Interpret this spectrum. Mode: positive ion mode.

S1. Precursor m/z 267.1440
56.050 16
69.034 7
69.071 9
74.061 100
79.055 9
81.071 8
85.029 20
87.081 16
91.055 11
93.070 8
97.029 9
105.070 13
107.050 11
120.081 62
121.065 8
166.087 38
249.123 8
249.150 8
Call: Neutral losses: C6H12O6 to 87.081. By mass alone: 120.081 C8H10N+, 87.081 C5H11O+, 74.061 C3H8NO+. Energy setting: 27.5.

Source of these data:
Source given for the study: Euonymus alatus
MS platform: Q Exactive
Data set: Reference metabolome of Euonymus alatus, several tissues, redundant spectra removed
